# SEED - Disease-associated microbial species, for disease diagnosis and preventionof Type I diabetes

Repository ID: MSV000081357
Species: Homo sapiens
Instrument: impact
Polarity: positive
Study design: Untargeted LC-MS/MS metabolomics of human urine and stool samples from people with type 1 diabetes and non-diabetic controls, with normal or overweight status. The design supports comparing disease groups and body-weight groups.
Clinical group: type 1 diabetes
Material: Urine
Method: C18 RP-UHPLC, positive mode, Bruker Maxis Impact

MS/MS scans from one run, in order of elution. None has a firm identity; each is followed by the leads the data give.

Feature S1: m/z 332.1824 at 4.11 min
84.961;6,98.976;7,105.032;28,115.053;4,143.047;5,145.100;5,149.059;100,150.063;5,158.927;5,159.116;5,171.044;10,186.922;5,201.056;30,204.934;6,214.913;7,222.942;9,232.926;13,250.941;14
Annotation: Tentatively the lipid CAR 10:3 (C17H27NO4, [M+Na]+). Another ion of the same compound would help confirm this.
Peak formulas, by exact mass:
115.053 C9H7+
143.047 C8H8NaO+
145.100 C11H13+
149.059 C9H9O2+
159.116 C12H15+
171.044 C11H7O2+

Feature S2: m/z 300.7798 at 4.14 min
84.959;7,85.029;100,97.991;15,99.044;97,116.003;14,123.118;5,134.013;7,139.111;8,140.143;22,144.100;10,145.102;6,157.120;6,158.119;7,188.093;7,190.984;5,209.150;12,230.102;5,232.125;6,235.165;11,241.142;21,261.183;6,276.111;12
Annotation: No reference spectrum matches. Formula: undetermined. Fragments with one fitting formula: 99.044 C5H7O2+, 85.029 C4H5O2+.

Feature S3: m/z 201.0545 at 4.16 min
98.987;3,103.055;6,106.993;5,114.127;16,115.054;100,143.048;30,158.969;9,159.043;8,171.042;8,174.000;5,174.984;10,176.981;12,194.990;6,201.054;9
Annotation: The ion is C12H9O3+. This scan alone may not settle the call.
Candidates, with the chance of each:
Piperic Acid, O=C(O)C=CC=Cc1ccc2c(c1)OCO2 as [M+H-H2O]+ 0.30
benzo[f][1,3]benzodioxole-4-carbaldehyde, O=Cc1c2c(cc3ccccc13)OCO2 as [M+H]+ 0.04
something else 0.66
Peak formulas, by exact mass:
103.055 C8H7+ (loss of C4H2O3)
115.054 C9H7+ (loss of C3H2O3)
143.048 C10H7O+ (loss of C2H2O2)
159.043 C10H7O2+ (loss of C2H2O)
201.054 precursor

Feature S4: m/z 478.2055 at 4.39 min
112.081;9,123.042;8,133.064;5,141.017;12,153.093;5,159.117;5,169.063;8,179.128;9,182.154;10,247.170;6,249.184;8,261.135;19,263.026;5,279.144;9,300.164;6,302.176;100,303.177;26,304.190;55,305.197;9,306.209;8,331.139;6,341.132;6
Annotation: Tentative composition C24H32NO9+.
Peak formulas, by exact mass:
133.064 C9H9O+
141.017 C6H5O4+
159.117 C12H15+
179.128 C8H19O4+
182.154 C11H20NO+
247.170 C16H23O2+
249.184 C16H25O2+
261.135 C15H19NO3+•
279.144 C12H23O7+
302.176 C18H24NO3+
304.190 C18H26NO3+
331.139 C15H23O8+

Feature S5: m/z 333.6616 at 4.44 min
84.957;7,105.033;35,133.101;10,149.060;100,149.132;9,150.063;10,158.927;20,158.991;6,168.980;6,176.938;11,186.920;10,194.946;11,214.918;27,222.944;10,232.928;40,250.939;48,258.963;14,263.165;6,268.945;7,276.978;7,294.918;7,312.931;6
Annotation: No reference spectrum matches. Formula: undetermined. Fragments with one fitting formula: 133.101 C10H13+.

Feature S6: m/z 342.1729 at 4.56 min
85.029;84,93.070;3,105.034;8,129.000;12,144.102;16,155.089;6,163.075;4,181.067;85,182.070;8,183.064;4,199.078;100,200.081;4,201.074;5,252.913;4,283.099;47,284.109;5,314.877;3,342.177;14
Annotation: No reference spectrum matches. Formula: undetermined. Losses from the precursor: C3H9N to 283.099. Fragments with one fitting formula: 144.102 C7H14NO2+, 85.029 C4H5O2+.

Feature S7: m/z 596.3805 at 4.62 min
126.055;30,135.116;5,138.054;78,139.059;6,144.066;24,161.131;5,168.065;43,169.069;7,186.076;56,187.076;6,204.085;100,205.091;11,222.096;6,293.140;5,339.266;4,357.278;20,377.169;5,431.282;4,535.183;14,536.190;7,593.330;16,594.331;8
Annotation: [M+H]+ of C32H53NO9; a weak lead is CC(=O)NC1C(OC2CC3C4CCC(C(C)CCC(=O)O)C4(C)CCC3C3(C)CCC(O)CC23)OC(CO)C(O)C1O or something close to it. Likely class: Steroids and steroid derivatives.
Candidates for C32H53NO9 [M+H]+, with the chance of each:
CC(=O)NC1C(OC2CC3C4CCC(C(C)CCC(=O)O)C4(C)CCC3C3(C)CCC(O)CC23)OC(CO)C(O)C1O 0.11
CC(=O)NC1C(OC2CCC3(C)C(C2)CC(O)C2C3CCC3(C)C(C(C)CCC(=O)O)CCC23)OC(CO)C(O)C1O 0.08
CC(=O)NC1C(OC2CC3CC(O)CCC3(C)C3CCC4(C)C(C(C)CCC(=O)O)CCC4C23)OC(CO)C(O)C1O 0.05
CC(=O)NC1C(OC2CCC3(C)C(CCC4C3CC(O)C3(C)C(C(C)CCC(=O)O)CCC43)C2)OC(CO)C(O)C1O 0.05
CC(=O)NC1C(OC2CCC3(C)C(C2)C(O)CC2C4CCC(C(C)CCC(=O)O)C4(C)CCC23)OC(CO)C(O)C1O 0.04
something else 0.67
Peak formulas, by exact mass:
126.055 C6H8NO2+
135.116 C10H15+
138.054 C7H8NO2+
144.066 C6H10NO3+
161.131 C12H17+
168.065 C8H10NO3+
186.076 C8H12NO4+
204.085 C8H14NO5+
222.096 C8H16NO6+
339.266 C24H35O+
357.278 C24H37O2+

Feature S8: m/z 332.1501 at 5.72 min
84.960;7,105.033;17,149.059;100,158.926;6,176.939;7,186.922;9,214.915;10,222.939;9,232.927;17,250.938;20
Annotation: [M+NH4]+ of C18H18O5, probably Diethylene glycol dibenzoate, O=C(OCCOCCOC(=O)c1ccccc1)c1ccccc1. Likely class: Benzene and substituted derivatives.
Candidates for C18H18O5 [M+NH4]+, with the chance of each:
Diethylene glycol dibenzoate, O=C(OCCOCCOC(=O)c1ccccc1)c1ccccc1 0.87
1-(1-benzoyloxyethoxy)ethyl benzoate, CC(OC(=O)c1ccccc1)OC(C)OC(=O)c1ccccc1 0.04
something else 0.09
Peak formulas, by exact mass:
105.033 C7H5O+ benzoyl
149.059 C9H9O2+ (piece *CCOC(=O)c1ccccc1)

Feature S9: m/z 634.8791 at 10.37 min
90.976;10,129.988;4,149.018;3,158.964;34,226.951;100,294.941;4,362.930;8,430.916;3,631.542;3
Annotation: Reads as inorganic or metal-containing ion.

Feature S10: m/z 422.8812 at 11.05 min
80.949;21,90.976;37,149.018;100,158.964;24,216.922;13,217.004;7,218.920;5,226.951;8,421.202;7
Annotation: Reads as inorganic or metal-containing ion.

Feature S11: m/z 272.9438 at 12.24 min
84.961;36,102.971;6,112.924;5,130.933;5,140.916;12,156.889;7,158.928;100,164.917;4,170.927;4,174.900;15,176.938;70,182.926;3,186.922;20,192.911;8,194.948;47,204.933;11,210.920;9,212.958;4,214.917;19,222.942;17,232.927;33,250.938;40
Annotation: Reads as inorganic or metal-containing ion.

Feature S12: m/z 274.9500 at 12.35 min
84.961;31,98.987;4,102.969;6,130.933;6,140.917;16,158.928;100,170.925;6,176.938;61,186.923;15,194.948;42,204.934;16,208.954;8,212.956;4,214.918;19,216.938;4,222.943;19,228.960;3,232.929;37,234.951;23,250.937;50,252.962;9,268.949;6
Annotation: Reads as inorganic or metal-containing ion.
